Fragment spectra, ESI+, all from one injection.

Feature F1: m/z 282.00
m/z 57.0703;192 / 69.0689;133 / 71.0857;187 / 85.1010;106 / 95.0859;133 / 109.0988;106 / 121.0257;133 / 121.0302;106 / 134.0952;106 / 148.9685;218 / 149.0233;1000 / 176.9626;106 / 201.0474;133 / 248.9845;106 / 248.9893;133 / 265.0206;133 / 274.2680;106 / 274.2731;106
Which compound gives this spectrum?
Low-mass fragments fit 71.0857 C5H11+, 57.0703 C4H9+. RT 17.8 min.

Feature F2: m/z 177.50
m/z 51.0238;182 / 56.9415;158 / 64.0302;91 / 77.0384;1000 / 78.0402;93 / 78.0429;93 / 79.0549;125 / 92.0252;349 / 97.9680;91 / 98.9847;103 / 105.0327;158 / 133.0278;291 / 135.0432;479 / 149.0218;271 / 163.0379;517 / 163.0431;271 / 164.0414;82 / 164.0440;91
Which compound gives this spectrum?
Not annotated. RT 17.8 min.

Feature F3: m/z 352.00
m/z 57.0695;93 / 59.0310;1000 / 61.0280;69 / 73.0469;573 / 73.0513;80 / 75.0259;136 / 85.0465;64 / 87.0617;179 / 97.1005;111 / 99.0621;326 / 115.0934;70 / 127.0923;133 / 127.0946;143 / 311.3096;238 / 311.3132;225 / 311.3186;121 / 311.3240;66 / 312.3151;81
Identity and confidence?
Low-mass fragments fit 61.0280 C2H5O2+, 57.0695 C4H9+. RT 17.8 min.

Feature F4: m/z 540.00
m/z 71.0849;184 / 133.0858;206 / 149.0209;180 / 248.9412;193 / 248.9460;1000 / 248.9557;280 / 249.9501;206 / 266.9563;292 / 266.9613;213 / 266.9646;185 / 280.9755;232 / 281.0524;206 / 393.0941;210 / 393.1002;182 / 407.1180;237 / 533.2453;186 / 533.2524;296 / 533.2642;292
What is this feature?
Low-mass fragments fit 133.0858 C6H13O3+. Often a marker: 133.0858 (polyethylene glycol unit); isomers are possible. RT 17.8 min.

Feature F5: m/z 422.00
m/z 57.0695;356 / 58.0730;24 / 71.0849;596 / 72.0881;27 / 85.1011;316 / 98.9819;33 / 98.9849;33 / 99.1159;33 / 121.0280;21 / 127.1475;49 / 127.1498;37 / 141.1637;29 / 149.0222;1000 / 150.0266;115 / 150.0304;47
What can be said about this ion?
Low-mass fragments fit 85.1011 C6H13+, 57.0695 C4H9+. RT 17.8 min.

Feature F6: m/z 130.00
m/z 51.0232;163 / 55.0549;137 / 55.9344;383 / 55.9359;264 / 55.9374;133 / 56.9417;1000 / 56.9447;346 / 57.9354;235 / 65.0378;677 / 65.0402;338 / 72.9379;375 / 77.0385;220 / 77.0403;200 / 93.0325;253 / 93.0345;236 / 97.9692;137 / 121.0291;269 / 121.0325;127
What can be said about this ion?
Not annotated. RT 17.8 min.

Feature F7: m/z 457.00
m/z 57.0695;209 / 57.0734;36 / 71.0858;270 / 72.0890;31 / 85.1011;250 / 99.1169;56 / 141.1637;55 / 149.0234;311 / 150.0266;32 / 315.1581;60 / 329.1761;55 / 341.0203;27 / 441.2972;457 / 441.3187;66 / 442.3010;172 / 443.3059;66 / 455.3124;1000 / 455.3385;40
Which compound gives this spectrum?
Low-mass fragments fit 141.1637 C10H21+, 99.1169 C7H15+, 85.1011 C6H13+, 71.0858 C5H11+, 57.0695 C4H9+. RT 17.8 min.

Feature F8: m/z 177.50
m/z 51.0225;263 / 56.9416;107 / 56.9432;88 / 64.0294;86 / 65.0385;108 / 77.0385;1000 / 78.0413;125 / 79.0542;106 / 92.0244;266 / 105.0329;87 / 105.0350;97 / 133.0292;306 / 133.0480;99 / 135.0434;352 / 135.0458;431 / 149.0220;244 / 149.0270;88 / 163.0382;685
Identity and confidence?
Unassigned. RT 17.8 min.

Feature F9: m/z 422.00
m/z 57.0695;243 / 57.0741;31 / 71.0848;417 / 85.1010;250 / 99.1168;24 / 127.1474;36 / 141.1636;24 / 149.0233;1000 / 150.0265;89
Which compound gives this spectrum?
Low-mass fragments fit 85.1010 C6H13+, 57.0695 C4H9+. RT 17.8 min.

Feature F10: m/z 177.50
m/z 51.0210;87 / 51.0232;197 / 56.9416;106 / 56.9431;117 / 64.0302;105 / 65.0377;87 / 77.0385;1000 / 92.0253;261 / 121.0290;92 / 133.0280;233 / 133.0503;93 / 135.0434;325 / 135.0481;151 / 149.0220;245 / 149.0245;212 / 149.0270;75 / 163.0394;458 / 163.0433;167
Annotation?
Not annotated. RT 17.8 min.

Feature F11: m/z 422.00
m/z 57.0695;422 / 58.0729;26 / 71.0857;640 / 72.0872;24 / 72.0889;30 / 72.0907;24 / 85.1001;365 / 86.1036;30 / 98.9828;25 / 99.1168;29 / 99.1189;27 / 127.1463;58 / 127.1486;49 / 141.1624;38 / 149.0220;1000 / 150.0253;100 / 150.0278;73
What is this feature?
Low-mass fragments fit 71.0857 C5H11+, 57.0695 C4H9+. RT 17.8 min.

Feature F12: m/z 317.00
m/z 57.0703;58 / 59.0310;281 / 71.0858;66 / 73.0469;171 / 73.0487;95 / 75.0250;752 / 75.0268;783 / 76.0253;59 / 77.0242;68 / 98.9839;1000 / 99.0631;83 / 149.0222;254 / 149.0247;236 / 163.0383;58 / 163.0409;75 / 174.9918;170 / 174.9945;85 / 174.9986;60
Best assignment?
Low-mass fragments fit 71.0858 C5H11+, 57.0703 C4H9+. RT 17.8 min.

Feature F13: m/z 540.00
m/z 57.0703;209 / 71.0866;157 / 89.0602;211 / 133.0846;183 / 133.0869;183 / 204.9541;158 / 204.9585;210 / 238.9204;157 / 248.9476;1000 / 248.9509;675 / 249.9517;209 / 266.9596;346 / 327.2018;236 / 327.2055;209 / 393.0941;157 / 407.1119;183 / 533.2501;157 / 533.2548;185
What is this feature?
Low-mass fragments fit 89.0602 C4H9O2+, 57.0703 C4H9+. Often a marker: 89.0602 (polyethylene glycol unit); isomers are possible. RT 17.8 min.

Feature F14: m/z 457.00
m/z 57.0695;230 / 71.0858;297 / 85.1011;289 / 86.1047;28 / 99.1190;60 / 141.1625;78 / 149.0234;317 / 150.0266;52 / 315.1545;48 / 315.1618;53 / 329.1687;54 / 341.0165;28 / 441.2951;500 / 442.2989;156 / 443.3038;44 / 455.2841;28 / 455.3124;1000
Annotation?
Low-mass fragments fit 85.1011 C6H13+, 71.0858 C5H11+, 57.0695 C4H9+. RT 17.8 min.

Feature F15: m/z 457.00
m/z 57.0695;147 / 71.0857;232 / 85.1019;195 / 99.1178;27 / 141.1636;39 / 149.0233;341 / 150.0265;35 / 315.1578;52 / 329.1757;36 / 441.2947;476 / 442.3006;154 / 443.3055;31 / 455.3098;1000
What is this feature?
Low-mass fragments fit 71.0857 C5H11+, 57.0695 C4H9+. RT 17.8 min.

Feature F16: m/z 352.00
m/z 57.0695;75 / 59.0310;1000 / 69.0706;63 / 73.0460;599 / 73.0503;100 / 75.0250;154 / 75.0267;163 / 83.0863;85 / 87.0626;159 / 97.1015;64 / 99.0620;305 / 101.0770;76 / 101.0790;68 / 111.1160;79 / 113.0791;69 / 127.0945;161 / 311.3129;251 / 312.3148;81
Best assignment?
Low-mass fragments fit 97.1015 C7H13+, 57.0695 C4H9+. RT 17.8 min.

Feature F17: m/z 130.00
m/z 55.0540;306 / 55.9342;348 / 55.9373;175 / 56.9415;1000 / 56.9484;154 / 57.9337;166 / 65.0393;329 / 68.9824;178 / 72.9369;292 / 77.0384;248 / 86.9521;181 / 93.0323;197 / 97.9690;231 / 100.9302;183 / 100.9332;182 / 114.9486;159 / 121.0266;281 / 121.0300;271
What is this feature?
Unassigned. RT 17.8 min.

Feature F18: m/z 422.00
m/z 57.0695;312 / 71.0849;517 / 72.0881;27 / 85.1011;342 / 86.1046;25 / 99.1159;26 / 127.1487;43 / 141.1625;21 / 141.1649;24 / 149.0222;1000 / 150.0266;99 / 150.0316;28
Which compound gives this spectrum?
Low-mass fragments fit 85.1011 C6H13+, 57.0695 C4H9+. RT 17.8 min.

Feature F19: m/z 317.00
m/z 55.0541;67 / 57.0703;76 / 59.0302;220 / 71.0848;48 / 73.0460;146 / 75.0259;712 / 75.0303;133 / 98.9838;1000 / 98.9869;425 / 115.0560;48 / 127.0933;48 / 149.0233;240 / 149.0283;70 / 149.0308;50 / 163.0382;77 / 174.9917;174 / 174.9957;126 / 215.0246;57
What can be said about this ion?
Low-mass fragments fit 57.0703 C4H9+, 55.0541 C4H7+. RT 17.8 min.

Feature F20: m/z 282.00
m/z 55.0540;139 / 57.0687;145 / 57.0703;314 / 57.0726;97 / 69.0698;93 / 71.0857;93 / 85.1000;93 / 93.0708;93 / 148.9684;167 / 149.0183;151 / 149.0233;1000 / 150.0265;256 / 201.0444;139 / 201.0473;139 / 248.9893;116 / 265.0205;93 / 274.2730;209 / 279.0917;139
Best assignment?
Low-mass fragments fit 71.0857 C5H11+, 69.0698 C5H9+, 57.0703 C4H9+, 55.0540 C4H7+. RT 17.8 min.

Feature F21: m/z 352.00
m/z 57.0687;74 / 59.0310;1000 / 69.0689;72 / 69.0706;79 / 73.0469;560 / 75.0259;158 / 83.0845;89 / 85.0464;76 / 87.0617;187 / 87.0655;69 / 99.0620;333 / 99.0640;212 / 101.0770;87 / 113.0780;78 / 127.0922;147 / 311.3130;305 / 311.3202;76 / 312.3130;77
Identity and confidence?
Not annotated. RT 17.8 min.

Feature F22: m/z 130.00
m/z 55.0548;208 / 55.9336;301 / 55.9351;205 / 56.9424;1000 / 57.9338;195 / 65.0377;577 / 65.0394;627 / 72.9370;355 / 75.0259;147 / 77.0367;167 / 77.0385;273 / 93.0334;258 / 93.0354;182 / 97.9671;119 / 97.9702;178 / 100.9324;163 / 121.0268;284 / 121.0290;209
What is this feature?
No confident match or formula. RT 17.8 min.

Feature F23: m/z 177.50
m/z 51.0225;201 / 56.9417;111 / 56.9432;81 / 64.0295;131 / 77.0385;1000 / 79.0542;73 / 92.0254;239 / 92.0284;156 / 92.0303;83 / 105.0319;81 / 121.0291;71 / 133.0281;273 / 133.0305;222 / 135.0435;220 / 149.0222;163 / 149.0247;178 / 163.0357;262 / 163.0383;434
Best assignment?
No annotation. RT 17.8 min.

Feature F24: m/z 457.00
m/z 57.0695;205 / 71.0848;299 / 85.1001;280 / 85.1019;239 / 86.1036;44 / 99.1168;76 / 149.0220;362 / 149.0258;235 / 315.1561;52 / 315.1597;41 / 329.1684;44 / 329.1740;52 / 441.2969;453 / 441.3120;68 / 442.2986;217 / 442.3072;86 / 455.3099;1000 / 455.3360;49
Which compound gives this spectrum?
Low-mass fragments fit 99.1168 C7H15+, 57.0695 C4H9+. RT 17.8 min.

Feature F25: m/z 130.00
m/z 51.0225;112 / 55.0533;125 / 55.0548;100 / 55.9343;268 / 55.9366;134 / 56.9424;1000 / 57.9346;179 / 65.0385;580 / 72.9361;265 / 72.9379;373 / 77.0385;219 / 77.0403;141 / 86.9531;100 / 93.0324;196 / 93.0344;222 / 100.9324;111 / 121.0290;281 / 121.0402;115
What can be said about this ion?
Unassigned. RT 17.8 min.

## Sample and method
Run type: blank
Method: in-house method, reversed-phase LC-HRMS
